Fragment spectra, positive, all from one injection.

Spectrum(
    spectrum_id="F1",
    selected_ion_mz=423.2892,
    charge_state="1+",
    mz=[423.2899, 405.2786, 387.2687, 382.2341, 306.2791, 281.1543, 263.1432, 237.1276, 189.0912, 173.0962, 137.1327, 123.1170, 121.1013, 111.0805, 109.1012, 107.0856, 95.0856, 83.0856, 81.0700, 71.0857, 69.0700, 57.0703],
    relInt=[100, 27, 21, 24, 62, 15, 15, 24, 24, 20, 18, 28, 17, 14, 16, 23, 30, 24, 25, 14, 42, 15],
    ann=["C28H39O3+ (precursor)", "C28H37O2+ loss of H2O", "C28H35O+ loss of 2 H2O", "", "", "C19H21O2+ loss of C9H18O", "C19H19O+ loss of C9H20O2", "C17H17O+ loss of C11H22O2", "C12H13O2+", "C12H13O+", "C10H17+", "C9H15+", "", "C7H11O+", "C8H13+", "C8H11+", "C7H11+", "C6H11+", "C6H9+", "C5H11+", "C5H9+", "C4H9+"]
)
Ion formula C28H39O3+; adduct and structure open. Retention time: 436 s.

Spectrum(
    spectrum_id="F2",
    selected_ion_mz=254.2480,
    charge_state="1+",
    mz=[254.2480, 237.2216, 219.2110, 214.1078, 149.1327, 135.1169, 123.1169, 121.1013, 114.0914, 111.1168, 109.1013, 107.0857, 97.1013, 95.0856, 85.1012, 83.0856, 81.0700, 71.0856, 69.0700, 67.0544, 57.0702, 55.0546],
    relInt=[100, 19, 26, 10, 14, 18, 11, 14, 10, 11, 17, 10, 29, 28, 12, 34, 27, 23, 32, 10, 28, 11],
    ann=["C16H32NO+ (precursor)", "C16H29O+ loss of NH3", "C16H27+ loss of H2O + NH3", "", "", "C10H15+ loss of C6H17NO", "C9H15+ loss of C7H17NO", "", "C6H12NO+ loss of C10H20", "C8H15+ loss of C8H17NO", "C8H13+ loss of C8H19NO", "C8H11+ loss of C8H21NO", "C7H13+ loss of C9H19NO", "C7H11+ loss of C9H21NO", "C6H13+ loss of C10H19NO", "C6H11+ loss of C10H21NO", "C6H9+ loss of C10H23NO", "C5H11+ loss of C11H21NO", "C5H9+ loss of C11H23NO", "C5H7+ loss of C11H25NO", "C4H9+ loss of C12H23NO", "C4H7+ loss of C12H25NO"]
)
Likely formula C16H31NO ([M+H]+, ion C16H32NO+). Class: Fatty Acyls. Retention time: 443 s.

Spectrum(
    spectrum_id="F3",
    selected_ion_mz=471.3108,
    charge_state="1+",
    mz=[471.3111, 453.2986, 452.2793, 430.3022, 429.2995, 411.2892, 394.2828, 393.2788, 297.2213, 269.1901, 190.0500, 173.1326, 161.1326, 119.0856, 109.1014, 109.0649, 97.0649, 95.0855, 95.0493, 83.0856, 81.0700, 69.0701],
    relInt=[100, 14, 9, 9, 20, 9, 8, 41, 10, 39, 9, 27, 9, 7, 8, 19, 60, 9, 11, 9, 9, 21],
    ann=["C29H43O5+ (precursor)", "", "", "", "C27H41O4+ loss of C2H2O", "C27H39O3+ loss of C2H4O2", "", "C27H37O2+ loss of C2H6O3", "C21H29O+ loss of C8H14O4", "C19H25O+", "", "C13H17+", "C12H17+", "C9H11+", "C8H13+", "C7H9O+", "C6H9O+", "C7H11+", "C6H7O+", "C6H11+", "C6H9+", "C5H9+"]
)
Ion formula C29H43O5+; adduct and structure open. A better scan would help confirm this. Retention time: 443 s.

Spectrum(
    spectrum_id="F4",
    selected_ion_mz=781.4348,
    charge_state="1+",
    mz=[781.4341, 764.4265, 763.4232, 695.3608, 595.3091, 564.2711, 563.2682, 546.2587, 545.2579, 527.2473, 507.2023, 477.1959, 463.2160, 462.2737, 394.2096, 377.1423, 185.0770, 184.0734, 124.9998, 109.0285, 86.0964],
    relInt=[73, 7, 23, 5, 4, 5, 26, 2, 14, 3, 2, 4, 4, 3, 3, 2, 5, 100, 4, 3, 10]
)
Neutral losses: H2O to 763.4232. Small ions: 86.0964 C5H12N+. Retention time: 453 s.

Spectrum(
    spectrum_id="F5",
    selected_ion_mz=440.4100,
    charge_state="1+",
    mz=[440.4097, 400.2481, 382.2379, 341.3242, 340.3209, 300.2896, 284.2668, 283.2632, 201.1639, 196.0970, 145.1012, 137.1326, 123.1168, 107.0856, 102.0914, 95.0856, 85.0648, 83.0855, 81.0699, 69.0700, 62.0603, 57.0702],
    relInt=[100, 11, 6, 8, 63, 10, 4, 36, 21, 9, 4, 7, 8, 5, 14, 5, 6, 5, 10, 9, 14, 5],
    ann=["C27H54NO3+ (precursor)", "", "", "", "C21H42NO2+ loss of C6H12O", "C18H38NO2+ loss of C9H16O", "", "C18H35O2+ loss of C9H19NO", "C15H21+", "", "C11H13+", "C10H17+", "C9H15+", "C8H11+", "C5H12NO+", "C7H11+", "C5H9O+", "C6H11+", "C6H9+", "C5H9+", "C2H8NO+", "C4H9+"]
)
Ion formula probably C27H54NO3+. Retention time: 448 s.
Ranked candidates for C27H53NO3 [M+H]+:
CCCCCCCCCCCCCCCC(=O)OCCN1C(C)(C)CC(O)CC1(C)C (in silico), p=0.14
other, p=0.86

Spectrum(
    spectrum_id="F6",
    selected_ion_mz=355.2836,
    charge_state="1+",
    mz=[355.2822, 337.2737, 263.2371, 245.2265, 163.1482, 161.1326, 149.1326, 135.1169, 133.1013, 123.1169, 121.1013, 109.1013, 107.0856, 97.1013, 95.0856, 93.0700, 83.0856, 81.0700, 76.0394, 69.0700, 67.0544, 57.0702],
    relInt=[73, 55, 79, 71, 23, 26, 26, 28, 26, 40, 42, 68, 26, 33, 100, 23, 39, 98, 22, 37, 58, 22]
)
Neutral losses: H2O to 337.2737. Small ions: 163.1482 C12H19+, 149.1326 C11H17+, 135.1169 C10H15+, 133.1013 C10H13+, 123.1169 C9H15+, 109.1013 C8H13+, 107.0856 C8H11+, 97.1013 C7H13+, 95.0856 C7H11+, 93.0700 C7H9+, 83.0856 C6H11+, 81.0700 C6H9+, 76.0394 C2H6NO2+, 69.0700 C5H9+, 67.0544 C5H7+, 57.0702 C4H9+. Retention time: 448 s.

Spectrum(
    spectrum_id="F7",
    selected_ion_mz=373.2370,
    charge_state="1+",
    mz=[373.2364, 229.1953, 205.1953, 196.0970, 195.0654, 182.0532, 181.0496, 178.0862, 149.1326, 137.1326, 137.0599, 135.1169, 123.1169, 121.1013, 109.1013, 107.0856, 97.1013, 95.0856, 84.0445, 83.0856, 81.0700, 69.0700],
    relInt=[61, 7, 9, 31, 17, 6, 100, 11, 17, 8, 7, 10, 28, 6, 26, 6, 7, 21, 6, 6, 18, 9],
    ann=["C23H33O4+ (precursor)", "C17H25+ loss of C6H8O4", "C15H25+ loss of C8H8O4", "", "C10H11O4+ loss of C13H22", "", "C9H9O4+ loss of C14H24", "", "C11H17+", "C10H17+", "C8H9O2+", "C10H15+", "C9H15+", "", "C8H13+", "C8H11+", "C7H13+", "C7H11+", "", "C6H11+", "C6H9+", "C5H9+"]
)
Likely formula C23H32O4 ([M+H]+, ion C23H33O4+). Retention time: 444 s.

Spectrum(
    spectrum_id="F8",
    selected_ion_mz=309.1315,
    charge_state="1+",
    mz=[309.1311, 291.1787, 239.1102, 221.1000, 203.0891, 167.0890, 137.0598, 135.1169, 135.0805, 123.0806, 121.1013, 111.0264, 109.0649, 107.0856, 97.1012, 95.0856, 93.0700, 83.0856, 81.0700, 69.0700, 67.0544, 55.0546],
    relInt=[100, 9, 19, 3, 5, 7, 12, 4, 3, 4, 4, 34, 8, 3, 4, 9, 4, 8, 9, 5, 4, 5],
    ann=["C14H22NaO6+ (precursor)", "", "", "", "C7H16NaO5+ loss of C7H6O", "", "C8H9O2+ loss of C6H13NaO4", "C10H15+ loss of C4H7NaO6", "C9H11O+ loss of C5H11NaO5", "C8H11O+ loss of C6H11NaO5", "", "", "C7H9O+", "C8H11+", "C7H13+", "C7H11+", "C7H9+", "C6H11+", "C6H9+", "C5H9+", "C5H7+", "C4H7+"]
)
Ion formula probably C14H22NaO6+. A better scan would help confirm this. Retention time: 443 s.

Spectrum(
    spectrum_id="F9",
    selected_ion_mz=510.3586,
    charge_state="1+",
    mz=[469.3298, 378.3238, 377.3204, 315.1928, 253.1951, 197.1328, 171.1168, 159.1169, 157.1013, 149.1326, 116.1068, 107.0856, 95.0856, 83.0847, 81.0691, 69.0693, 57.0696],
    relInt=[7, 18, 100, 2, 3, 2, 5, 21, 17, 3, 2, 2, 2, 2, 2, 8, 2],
    ann=["", "", "C28H41+ loss of C4H7NO4", "", "", "", "C13H15+", "C12H15+", "C12H13+", "", "", "", "", "", "", "C5H9+", ""]
)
Ion formula probably C32H48NO4+. Retention time: 443 s.

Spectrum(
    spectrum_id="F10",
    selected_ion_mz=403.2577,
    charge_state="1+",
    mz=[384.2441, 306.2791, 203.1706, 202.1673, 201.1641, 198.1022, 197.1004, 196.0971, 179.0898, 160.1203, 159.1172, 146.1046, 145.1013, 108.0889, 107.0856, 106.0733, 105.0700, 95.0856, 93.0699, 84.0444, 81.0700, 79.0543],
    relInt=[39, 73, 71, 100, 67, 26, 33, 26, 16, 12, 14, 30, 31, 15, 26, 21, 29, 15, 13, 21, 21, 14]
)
Small ions: 159.1172 C12H15+, 145.1013 C11H13+, 107.0856 C8H11+, 105.0700 C8H9+, 95.0856 C7H11+, 93.0699 C7H9+, 84.0444 C4H6NO+, 81.0700 C6H9+, 79.0543 C6H7+. Commonly read as 84.0444 (glutamate or glutamine fragment), though other structures fit. Retention time: 438 s.

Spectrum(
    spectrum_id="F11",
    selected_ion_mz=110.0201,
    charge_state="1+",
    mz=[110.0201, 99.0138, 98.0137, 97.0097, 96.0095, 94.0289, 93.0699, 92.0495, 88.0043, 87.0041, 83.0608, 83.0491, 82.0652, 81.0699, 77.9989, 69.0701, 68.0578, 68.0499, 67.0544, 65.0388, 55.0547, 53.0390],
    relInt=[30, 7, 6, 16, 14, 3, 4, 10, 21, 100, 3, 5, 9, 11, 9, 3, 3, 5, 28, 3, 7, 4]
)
Likely magnesium adduct ion: MgC2H4N3O+. A better scan would help confirm this. Retention time: 438 s.

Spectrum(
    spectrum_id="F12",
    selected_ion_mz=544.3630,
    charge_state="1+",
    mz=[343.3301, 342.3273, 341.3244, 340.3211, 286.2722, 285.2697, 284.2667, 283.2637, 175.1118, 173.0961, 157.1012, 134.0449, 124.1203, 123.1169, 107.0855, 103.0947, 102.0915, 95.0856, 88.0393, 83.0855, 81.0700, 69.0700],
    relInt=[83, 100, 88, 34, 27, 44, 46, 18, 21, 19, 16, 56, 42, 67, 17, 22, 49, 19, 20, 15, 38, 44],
    ann=["", "C25H42+•", "", "C21H42NO2+", "", "", "", "C18H35O2+", "C12H15O+", "C12H13O+", "C12H13+", "C4H8NO4+", "", "C9H15+", "C8H11+", "", "C5H12NO+", "C7H11+", "C3H6NO2+", "C6H11+", "C6H9+", "C5H9+"]
)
Likely formula C32H49NO6 ([M+H]+, ion C32H50NO6+). A better scan would help confirm this. Retention time: 445 s.

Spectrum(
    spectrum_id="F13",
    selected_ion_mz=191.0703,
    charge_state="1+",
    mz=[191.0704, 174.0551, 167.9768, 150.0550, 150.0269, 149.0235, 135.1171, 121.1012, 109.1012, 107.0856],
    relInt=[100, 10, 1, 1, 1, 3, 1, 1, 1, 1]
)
Likely calcium adduct ion: CaC5H15N2O3+. A better scan would help confirm this. Retention time: 444 s.

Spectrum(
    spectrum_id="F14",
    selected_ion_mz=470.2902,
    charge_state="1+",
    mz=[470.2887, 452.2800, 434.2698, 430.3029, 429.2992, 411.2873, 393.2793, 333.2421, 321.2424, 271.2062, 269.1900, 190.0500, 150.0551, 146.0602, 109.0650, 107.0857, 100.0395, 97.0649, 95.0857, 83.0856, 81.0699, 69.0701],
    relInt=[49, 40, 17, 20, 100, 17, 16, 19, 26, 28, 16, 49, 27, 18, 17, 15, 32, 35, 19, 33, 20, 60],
    ann=["C28H40NO5+ (precursor)", "C28H38NO4+ loss of H2O", "C28H36NO3+ loss of 2 H2O", "", "", "", "C27H37O2+ loss of CH3NO3", "C21H33O3+ loss of C7H7NO2", "C20H33O3+ loss of C8H7NO2", "C19H27O+ loss of C9H13NO4", "C19H25O+", "C10H8NO3+", "C8H8NO2+", "C9H8NO+", "C7H9O+", "C8H11+", "C4H6NO2+", "C6H9O+", "C7H11+", "C6H11+", "C6H9+", "C5H9+"]
)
Ion formula C28H40NO5+; adduct and structure open. A better scan would help confirm this. Retention time: 441 s.

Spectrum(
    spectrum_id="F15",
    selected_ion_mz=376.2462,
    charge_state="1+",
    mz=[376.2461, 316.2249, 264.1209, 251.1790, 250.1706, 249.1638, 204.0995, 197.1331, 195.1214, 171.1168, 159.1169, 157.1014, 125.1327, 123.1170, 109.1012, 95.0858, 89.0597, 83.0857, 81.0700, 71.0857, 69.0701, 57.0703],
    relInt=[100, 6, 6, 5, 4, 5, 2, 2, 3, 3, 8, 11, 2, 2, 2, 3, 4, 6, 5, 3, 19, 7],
    ann=["C20H35NNaO4+ (precursor)", "C18H31NNaO2+ loss of C2H4O2", "C12H19NNaO4+ loss of C8H16", "C19H23+ loss of CH12NNaO4", "", "C19H21+ loss of CH14NNaO4", "C10H15NNaO2+ loss of C10H20O2", "C15H17+ loss of C5H18NNaO4", "", "C13H15+", "C12H15+", "C12H13+", "C9H17+", "C9H15+", "C8H13+", "C7H11+", "", "C6H11+", "C6H9+", "C5H11+", "C5H9+", "C4H9+"]
)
Likely formula C20H35NO4 ([M+Na]+, ion C20H35NNaO4+). Retention time: 446 s.

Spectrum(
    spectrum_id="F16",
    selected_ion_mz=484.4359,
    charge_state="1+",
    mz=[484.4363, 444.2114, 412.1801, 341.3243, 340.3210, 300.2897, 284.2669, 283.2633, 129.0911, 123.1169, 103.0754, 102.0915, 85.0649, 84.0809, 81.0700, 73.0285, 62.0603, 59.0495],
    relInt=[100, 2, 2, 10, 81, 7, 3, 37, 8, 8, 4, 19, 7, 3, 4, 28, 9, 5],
    ann=["C29H58NO4+ (precursor)", "", "", "", "C21H42NO2+ loss of C8H16O2", "C18H38NO2+ loss of C11H20O2", "", "C18H35O2+", "C7H13O2+", "C9H15+", "C5H11O2+", "C5H12NO+", "C5H9O+", "C5H10N+", "C6H9+", "C3H5O2+", "C2H8NO+", "C3H7O+"]
)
Ion formula probably C29H58NO4+. Retention time: 437 s.

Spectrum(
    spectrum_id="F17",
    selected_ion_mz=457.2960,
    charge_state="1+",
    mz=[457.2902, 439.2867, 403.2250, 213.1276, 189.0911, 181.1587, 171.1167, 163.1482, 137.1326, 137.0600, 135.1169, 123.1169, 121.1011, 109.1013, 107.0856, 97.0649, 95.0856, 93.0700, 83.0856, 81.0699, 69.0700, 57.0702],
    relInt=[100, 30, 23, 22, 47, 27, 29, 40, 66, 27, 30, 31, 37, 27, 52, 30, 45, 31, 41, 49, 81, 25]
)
Neutral losses: H2O to 439.2867. Formula candidates: C28H41O5+ 0.88. Assuming C28H41O5+: fragments: 213.1276 C15H17O+, 189.0911 C12H13O2+, 181.1587 C12H21O+, 171.1167 C13H15+, 163.1482 C12H19+, 137.1326 C10H17+, 137.0600 C8H9O2+, 135.1169 C10H15+, 123.1169 C9H15+, 109.1013 C8H13+, 107.0856 C8H11+, 97.0649 C6H9O+, 95.0856 C7H11+, 93.0700 C7H9+, 83.0856 C6H11+, 81.0699 C6H9+, 69.0700 C5H9+, 57.0702 C4H9+. Retention time: 441 s.

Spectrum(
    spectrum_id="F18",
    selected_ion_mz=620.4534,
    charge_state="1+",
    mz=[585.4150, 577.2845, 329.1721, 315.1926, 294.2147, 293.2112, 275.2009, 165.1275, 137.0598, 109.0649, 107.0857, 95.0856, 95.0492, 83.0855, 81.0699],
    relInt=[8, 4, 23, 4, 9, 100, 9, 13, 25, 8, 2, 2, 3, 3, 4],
    ann=["C36H57O6+ loss of H2O + NH3", "", "", "", "", "C18H29O3+", "C18H27O2+", "C11H17O+", "C8H9O2+", "C7H9O+", "", "", "", "", ""]
)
Likely formula C36H58O7 ([M+NH4]+, ion C36H62NO7+). Retention time: 440 s.

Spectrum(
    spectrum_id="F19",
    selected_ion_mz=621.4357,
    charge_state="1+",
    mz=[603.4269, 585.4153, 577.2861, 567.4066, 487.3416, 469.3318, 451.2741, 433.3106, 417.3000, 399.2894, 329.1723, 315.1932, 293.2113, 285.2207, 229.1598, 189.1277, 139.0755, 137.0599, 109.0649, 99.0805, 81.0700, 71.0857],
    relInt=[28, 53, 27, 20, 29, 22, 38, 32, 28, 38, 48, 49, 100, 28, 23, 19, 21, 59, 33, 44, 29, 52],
    ann=["C36H59O7+ loss of H2O", "C36H57O6+ loss of 2 H2O", "", "C36H55O5+ loss of 3 H2O", "C30H47O5+ loss of C6H14O3", "", "", "", "C26H41O4+", "C26H39O3+", "", "", "C18H29O3+", "C20H29O+", "C16H21O+", "C13H17O+", "C8H11O2+", "C8H9O2+", "C7H9O+", "C6H11O+", "C6H9+", "C5H11+"]
)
Ion formula probably C36H61O8+. Another ion of the same compound would help confirm this. Retention time: 452 s.

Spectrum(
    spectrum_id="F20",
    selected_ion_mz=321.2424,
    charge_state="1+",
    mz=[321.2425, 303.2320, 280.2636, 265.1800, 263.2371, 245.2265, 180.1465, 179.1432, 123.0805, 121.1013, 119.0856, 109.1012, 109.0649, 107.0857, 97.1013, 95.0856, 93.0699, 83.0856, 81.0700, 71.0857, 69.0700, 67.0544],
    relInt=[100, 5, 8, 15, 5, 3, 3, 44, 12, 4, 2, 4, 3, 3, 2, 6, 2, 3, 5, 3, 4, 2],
    ann=["C20H33O3+ (precursor)", "C20H31O2+ loss of H2O", "", "C16H25O3+ loss of C4H8", "C18H31O+ loss of C2H2O2", "C18H29+ loss of C2H4O3", "", "C12H19O+ loss of C8H14O2", "C8H11O+ loss of C12H22O2", "", "C9H11+", "C8H13+", "C7H9O+", "C8H11+", "C7H13+", "C7H11+", "C7H9+", "C6H11+", "C6H9+", "C5H11+", "C5H9+", "C5H7+"]
)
A weak lead: FA 20:4;O, C20H32O3, [M+H]+. Retention time: 450 s.

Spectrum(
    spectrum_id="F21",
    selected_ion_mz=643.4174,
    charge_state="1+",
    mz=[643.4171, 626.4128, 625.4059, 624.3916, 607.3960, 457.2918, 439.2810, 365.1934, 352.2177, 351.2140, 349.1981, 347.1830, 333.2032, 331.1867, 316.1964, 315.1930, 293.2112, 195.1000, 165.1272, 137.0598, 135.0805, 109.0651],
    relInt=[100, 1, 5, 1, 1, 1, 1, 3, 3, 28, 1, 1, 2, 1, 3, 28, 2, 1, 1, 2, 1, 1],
    ann=["C36H60NaO8+ (precursor)", "", "C36H58NaO7+ loss of H2O", "", "", "C26H42NaO5+ loss of C10H18O3", "C26H40NaO4+", "C18H30NaO6+", "", "C18H32NaO5+", "", "", "C18H30NaO4+", "", "", "C18H28NaO3+", "C18H29O3+", "", "", "C8H9O2+", "", ""]
)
Likely formula C36H60O8 ([M+Na]+, ion C36H60NaO8+). Retention time: 451 s.

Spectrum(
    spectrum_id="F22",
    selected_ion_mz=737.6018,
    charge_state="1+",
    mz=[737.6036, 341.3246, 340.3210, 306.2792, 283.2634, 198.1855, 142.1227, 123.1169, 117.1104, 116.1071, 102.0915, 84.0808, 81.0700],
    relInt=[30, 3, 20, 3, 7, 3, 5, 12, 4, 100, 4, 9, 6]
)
Small ions: 123.1169 C9H15+, 116.1071 C6H14NO+, 84.0808 C5H10N+, 81.0700 C6H9+. Formula candidates: C43H81N2O7+ 0.13. Retention time: 438 s.

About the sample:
Sample origin: Alternaria
MS platform: Q Exactive
Sample: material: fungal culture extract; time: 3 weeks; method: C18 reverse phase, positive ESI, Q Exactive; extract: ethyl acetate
Dataset: Chemical and Genetic Fungal Diversity
Repository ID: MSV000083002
